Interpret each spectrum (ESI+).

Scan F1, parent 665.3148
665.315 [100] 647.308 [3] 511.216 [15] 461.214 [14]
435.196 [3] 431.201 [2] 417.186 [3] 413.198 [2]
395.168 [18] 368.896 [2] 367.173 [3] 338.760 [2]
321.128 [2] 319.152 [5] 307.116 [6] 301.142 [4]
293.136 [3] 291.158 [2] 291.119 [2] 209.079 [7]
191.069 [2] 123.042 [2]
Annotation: Tentative composition C32H50NaO13+. Confidence 0.84. Observed at 7.4 min.
Annotated peaks: 123.042: C5H8NaO2+; 209.079: C9H14NaO4+; 293.136: C14H22NaO5+; 301.142: C16H22NaO4+; 307.116: C14H20NaO6+; 319.152: C16H24NaO5+; 321.128: C24H17O+; 367.173: C17H28NaO7+; 395.168: C18H28NaO8+; 461.214: C23H34NaO8+; 511.216: C23H36NaO11+ (loss of C9H14O2); 665.315: C32H50NaO13+ precursor
Possible structures for C32H50O13 [M+Na]+ (probability): CC=CC(C)C1OC1(C)C(O)C1COC(=O)C(O)C(OC)C(C)C(=O)C(C)C(O)C(C)=CC(C)C(=O)CC(O)C(O)(CO)C1=O 13%; not listed 87%

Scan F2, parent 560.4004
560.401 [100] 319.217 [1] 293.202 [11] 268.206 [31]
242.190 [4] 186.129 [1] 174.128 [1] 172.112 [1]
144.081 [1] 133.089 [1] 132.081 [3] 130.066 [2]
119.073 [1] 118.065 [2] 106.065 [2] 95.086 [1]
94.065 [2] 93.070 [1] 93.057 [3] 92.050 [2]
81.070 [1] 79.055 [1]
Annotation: Small ions: 132.081 C9H10N+, 130.066 C9H8N+, 118.065 C8H8N+, 106.065 C7H8N+, 94.065 C6H8N+, 92.050 C6H6N+. Formula candidates: C39H50N3+ (97% of fragment height). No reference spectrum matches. Observed at 7.5 min.

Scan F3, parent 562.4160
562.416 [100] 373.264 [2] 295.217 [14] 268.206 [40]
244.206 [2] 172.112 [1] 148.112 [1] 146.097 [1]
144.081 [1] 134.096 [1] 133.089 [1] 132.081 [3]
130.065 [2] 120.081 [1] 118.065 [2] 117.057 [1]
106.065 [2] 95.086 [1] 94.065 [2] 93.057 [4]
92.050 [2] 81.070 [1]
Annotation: Small ions: 132.081 C9H10N+, 106.065 C7H8N+, 92.050 C6H6N+. Formula candidates: C39H52N3+ (100% of fragment height). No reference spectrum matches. Observed at 7.5 min.

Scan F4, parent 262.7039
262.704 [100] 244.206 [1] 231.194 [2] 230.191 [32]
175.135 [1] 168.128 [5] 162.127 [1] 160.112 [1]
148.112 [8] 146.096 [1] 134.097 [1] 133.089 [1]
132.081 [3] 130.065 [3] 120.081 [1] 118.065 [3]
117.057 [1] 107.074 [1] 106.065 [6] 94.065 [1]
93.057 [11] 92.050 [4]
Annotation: Formula: undetermined. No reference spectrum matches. Observed at 7.6 min.

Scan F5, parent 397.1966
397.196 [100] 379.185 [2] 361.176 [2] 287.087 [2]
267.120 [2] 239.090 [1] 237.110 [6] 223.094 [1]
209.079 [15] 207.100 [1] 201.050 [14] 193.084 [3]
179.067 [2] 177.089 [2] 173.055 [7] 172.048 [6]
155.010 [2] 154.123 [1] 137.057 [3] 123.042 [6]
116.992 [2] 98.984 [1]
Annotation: Neutral losses: H2O to 379.185, 2 H2O to 361.176. Small ions: 154.123 C9H16NO+. Formula: undetermined. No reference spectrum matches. Observed at 7.8 min.

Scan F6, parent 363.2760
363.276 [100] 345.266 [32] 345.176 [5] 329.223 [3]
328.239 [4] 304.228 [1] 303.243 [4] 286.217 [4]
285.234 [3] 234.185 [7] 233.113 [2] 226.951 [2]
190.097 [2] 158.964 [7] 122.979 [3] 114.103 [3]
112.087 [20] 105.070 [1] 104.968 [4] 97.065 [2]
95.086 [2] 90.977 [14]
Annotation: Neutral losses: H2O to 345.266, H2O + NH3 to 328.239. Small ions: 114.103 C5H12N3+, 112.087 C5H10N3+, 97.065 C6H9O+, 95.086 C7H11+. Formula: undetermined. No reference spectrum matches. Observed at 8.1 min.

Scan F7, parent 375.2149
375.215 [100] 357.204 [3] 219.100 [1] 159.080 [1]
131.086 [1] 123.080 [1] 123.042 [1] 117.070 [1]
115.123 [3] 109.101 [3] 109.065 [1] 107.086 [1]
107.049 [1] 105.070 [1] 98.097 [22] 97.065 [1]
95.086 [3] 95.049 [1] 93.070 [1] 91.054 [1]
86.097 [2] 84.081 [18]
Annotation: Neutral losses: H2O to 357.204. Formula candidates: C18H27N6O3+ (100% of fragment height). If right, neutral C18H26N6O3, [M+H]+. Assuming C18H27N6O3+: peaks explained: 357.204 C18H25N6O2+, 159.080 C11H11O+, 115.123 C6H15N2+, 109.101 C8H13+, 109.065 C7H9O+, 107.049 C7H7O+, 105.070 C8H9+, 98.097 C6H12N+, 97.065 C6H9O+, 95.086 C7H11+, 95.049 C6H7O+, 93.070 C7H9+, 91.054 C7H7+, 86.097 C5H12N+, 84.081 C5H10N+. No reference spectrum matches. Observed at 8.3 min.

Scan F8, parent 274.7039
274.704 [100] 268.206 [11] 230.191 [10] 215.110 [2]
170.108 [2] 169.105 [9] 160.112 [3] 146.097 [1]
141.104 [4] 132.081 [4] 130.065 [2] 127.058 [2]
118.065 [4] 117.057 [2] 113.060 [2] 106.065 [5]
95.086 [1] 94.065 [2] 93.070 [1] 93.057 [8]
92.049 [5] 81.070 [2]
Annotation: Formula: undetermined. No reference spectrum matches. Observed at 8.3 min.

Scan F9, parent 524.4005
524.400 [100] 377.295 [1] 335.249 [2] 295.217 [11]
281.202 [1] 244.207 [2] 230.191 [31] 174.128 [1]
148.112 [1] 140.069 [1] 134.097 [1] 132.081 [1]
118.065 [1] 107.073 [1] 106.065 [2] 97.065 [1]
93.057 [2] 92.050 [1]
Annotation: Tentative composition C36H50N3+. Confidence 0.79. Observed at 8.4 min.
Annotated peaks: 106.065: C7H8N+; 230.191: C16H24N+; 244.207: C17H26N+; 295.217: C20H27N2+; 335.249: C23H31N2+ (loss of C13H19N); 524.400: C36H50N3+ precursor
Possible structures for C36H50N3 [M]+ (probability): C(=CCc1cccnc1)CCCCCCCC[n+]1cccc(CCCCCCC=CCCc2cccnc2)c1 12%; not listed 88%

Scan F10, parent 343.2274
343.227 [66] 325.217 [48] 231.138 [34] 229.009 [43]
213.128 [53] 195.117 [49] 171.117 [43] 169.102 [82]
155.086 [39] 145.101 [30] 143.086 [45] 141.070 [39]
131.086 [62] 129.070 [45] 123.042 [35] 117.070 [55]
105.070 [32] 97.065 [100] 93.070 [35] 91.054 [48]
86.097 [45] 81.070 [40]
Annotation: Neutral losses: H2O to 325.217. Small ions: 171.117 C13H15+, 169.102 C13H13+, 155.086 C12H11+, 145.101 C11H13+, 143.086 C11H11+, 141.070 C11H9+, 131.086 C10H11+, 129.070 C10H9+, 117.070 C9H9+, 105.070 C8H9+, 97.065 C6H9O+, 93.070 C7H9+, 91.054 C7H7+, 86.097 C5H12N+, 81.070 C6H9+. Often a marker: 91.054 (benzyl or tropylium), 86.097 (leucine or isoleucine immonium); isomers are possible. Formula: undetermined. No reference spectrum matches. Observed at 8.5 min.

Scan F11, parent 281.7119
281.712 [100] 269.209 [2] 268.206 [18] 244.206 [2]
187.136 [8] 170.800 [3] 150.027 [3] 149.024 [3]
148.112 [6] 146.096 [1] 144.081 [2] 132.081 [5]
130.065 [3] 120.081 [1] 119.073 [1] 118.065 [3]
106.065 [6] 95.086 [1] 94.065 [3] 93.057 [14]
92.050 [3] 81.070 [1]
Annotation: Small ions: 81.070 C6H9+. Formula: undetermined. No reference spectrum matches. Observed at 8.5 min.

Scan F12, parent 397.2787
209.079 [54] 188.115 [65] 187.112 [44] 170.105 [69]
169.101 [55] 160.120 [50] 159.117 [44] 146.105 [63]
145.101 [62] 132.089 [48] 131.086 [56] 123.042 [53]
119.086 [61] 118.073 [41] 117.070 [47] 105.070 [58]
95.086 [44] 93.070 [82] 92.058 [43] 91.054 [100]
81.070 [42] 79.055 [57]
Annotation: Tentative composition C22H38NO5+. What was isolated is the M+1 isotope of that ion. Confidence 0.70. Observed at 8.5 min.

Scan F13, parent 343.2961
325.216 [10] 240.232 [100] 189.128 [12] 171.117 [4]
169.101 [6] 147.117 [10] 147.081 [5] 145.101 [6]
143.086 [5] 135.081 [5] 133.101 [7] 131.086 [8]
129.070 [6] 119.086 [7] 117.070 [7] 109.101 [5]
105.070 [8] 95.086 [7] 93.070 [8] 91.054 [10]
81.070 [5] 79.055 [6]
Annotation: Tentative composition C19H39N2O3+. Confidence 0.86. Observed at 8.6 min.
Annotated peaks: 79.055: C6H7+; 81.070: C6H9+; 91.054: C7H7+; 93.070: C7H9+; 95.086: C7H11+; 105.070: C8H9+; 109.101: C8H13+; 117.070: C9H9+; 119.086: C9H11+; 129.070: C10H9+; 131.086: C10H11+; 133.101: C10H13+; 135.081: C9H11O+; 143.086: C11H11+; 145.101: C11H13+ (loss of C8H26N2O3); 147.081: C10H11O+ (loss of C9H28N2O2); 147.117: C11H15+ (loss of C8H24N2O3); 169.101: C13H13+ (loss of C6H26N2O3); 171.117: C13H15+ (loss of C6H24N2O3); 240.232: C15H30NO+ (loss of C4H9NO2)

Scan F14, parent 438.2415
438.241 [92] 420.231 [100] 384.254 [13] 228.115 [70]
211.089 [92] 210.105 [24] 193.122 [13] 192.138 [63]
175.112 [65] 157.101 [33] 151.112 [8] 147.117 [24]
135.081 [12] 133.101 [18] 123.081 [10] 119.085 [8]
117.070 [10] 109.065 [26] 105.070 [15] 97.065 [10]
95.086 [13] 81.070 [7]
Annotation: Neutral losses: H2O to 420.231. Small ions: 157.101 C12H13+, 151.112 C10H15O+, 147.117 C11H15+, 135.081 C9H11O+, 133.101 C10H13+, 123.081 C8H11O+, 119.085 C9H11+, 117.070 C9H9+, 109.065 C7H9O+, 105.070 C8H9+, 97.065 C6H9O+, 95.086 C7H11+, 81.070 C6H9+. Formula candidates: C23H37NO5P+ (96% of fragment height). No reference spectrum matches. Observed at 8.7 min.

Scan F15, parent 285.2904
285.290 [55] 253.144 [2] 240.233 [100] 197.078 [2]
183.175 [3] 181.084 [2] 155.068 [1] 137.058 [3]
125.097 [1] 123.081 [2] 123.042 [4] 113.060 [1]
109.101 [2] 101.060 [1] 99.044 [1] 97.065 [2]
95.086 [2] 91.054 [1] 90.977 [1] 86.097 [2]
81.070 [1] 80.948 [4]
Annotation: Likely N-[3-(Dimethylamino)propyl]dodecanamide, CCCCCCCCCCCC(=O)NCCCN(C)C or a close isomer (C17H36N2O, [M+H]+). Confidence 0.86. Observed at 8.7 min.
Annotated peaks: 240.233: C15H30NO+ (loss of C2H7N); 285.290: C17H37N2O+ precursor
Possible structures for C17H36N2O [M+H]+ (probability): N-[3-(Dimethylamino)propyl]dodecanamide, CCCCCCCCCCCC(=O)NCCCN(C)C 86%; not listed 14%

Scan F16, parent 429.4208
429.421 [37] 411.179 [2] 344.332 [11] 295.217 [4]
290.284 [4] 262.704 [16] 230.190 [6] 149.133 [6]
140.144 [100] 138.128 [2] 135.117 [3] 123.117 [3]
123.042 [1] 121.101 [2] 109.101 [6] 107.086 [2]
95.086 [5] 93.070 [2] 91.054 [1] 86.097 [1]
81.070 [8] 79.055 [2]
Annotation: [M+H]+ of C29H52N2; a weak lead is CC(C)=CCNCCCCN(CC=C(C)C)CC1C(C)=CCC2C(C)(C)CCCC12C or something close to it. Confidence 0.51. Observed at 8.8 min.
Annotated peaks: 81.070: C6H9+; 95.086: C7H11+; 109.101: C8H13+; 140.144: C9H18N+; 149.133: C11H17+; 230.190: C16H24N+ (loss of C13H29N); 344.332: C24H42N+ (loss of C5H11N); 429.421: C29H53N2+ precursor
Possible structures for C29H52N2 [M+H]+ (probability): CC(C)=CCNCCCCN(CC=C(C)C)CC1C(C)=CCC2C(C)(C)CCCC12C 34%; not listed 66%

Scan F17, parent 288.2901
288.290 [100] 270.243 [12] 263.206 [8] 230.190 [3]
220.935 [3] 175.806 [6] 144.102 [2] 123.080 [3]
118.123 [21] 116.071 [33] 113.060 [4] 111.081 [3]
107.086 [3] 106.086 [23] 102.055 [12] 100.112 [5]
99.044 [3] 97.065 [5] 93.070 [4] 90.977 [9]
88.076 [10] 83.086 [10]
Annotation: Tentative composition C17H38NO2+. Observed at 9.0 min.

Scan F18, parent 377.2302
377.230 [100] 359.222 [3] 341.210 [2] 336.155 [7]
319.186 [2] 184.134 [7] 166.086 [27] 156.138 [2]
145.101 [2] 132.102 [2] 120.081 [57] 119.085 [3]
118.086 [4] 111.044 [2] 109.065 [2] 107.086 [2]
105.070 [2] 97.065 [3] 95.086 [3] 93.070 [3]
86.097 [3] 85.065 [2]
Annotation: Small ions: 166.086 C9H12NO2+, 120.081 C8H10N+, 118.086 C5H12NO2+, 97.065 C6H9O+. Often a marker: 120.081 (phenylalanine immonium); isomers are possible. Formula: undetermined. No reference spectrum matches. Observed at 9.1 min.

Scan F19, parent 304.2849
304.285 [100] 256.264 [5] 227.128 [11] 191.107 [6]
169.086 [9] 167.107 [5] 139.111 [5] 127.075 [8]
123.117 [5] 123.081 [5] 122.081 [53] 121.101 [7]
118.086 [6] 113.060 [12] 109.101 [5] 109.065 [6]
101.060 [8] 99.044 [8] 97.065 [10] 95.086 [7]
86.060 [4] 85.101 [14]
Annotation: Tentative composition C17H38NO3+. Confidence 0.75. Observed at 9.1 min.
Annotated peaks: 85.101: C6H13+; 86.060: C4H8NO+; 95.086: C7H11+; 97.065: C6H9O+; 99.044: C5H7O2+; 101.060: C5H9O2+; 109.065: C7H9O+ (loss of C10H29NO2); 109.101: C8H13+ (loss of C9H25NO3); 113.060: C6H9O2+ (loss of C11H29NO); 118.086: C5H12NO2+ (loss of C12H26O); 121.101: C9H13+ (loss of C8H25NO3); 122.081: C4H12NO3+ (loss of C13H26); 123.081: C8H11O+ (loss of C9H27NO2); 123.117: C9H15+ (loss of C8H23NO3); 127.075: C7H11O2+ (loss of C10H27NO); 139.111: C9H15O+ (loss of C8H23NO2); 256.264: C16H34NO+ (loss of CH4O2); 304.285: C17H38NO3+ precursor
Possible structures for C17H37NO3 [M+H]+ (probability): N,N-bis(2-hydroxyethyl)tridecan-1-amine oxide, CCCCCCCCCCCCC[N+]([O-])(CCO)CCO 19%; not listed 81%

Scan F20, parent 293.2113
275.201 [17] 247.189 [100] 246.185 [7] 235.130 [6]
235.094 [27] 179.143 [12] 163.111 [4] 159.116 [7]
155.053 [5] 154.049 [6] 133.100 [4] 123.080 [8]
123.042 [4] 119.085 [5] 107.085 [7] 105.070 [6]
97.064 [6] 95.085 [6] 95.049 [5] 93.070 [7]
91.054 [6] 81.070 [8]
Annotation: Ion formula C18H29O3+; adduct and structure open. Observed at 9.1 min.

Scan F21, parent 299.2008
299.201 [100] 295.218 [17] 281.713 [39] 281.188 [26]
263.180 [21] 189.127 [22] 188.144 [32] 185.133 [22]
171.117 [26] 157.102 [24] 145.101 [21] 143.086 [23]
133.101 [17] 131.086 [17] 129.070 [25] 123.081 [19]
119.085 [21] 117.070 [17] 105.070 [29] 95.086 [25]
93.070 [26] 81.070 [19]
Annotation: Ion formula C20H27O2+; adduct and structure open. Confidence 1.00. Observed at 9.1 min.
Annotated peaks: 81.070: C6H9+; 93.070: C7H9+; 95.086: C7H11+; 105.070: C8H9+ (loss of C12H18O2); 117.070: C9H9+ (loss of C11H18O2); 119.085: C9H11+ (loss of C11H16O2); 123.081: C8H11O+ (loss of C12H16O); 129.070: C10H9+ (loss of C10H18O2); 131.086: C10H11+ (loss of C10H16O2); 133.101: C10H13+ (loss of C10H14O2); 143.086: C11H11+ (loss of C9H16O2); 145.101: C11H13+ (loss of C9H14O2); 157.102: C12H13+ (loss of C8H14O2); 171.117: C13H15+ (loss of C7H12O2); 185.133: C14H17+ (loss of C6H10O2); 189.127: C13H17O+ (loss of C7H10O); 263.180: C20H23+ (loss of 2 H2O); 299.201: C20H27O2+ precursor
Possible structures for C20H26O2 [M+H]+ (probability): Norethindrone, C#CC1(O)CCC2C3CCC4=CC(=O)CCC4C3CCC21C 15%; not listed 85%

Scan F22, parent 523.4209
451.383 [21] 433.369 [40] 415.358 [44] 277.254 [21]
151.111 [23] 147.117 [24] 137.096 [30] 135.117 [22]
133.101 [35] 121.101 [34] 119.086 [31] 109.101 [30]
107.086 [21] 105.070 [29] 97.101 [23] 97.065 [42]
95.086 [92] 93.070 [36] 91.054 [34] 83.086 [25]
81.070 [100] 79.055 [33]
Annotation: Formula candidates: C28H59O8+ (85% of fragment height). If right, neutral C28H58O8, [M+H]+. Assuming C28H59O8+: peaks explained: 277.254 C19H33O+, 151.111 C10H15O+, 147.117 C11H15+, 137.096 C9H13O+, 135.117 C10H15+, 133.101 C10H13+, 121.101 C9H13+, 119.086 C9H11+, 109.101 C8H13+, 107.086 C8H11+, 105.070 C8H9+, 97.101 C7H13+, 97.065 C6H9O+, 95.086 C7H11+, 93.070 C7H9+, 91.054 C7H7+, 83.086 C6H11+, 81.070 C6H9+, 79.055 C6H7+. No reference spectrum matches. Observed at 9.3 min.

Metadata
Species named by the depositors: Coral
MS platform: Q Exactive
Study: Coral Organelles
Keywords: Coral, non-targted metabolomics
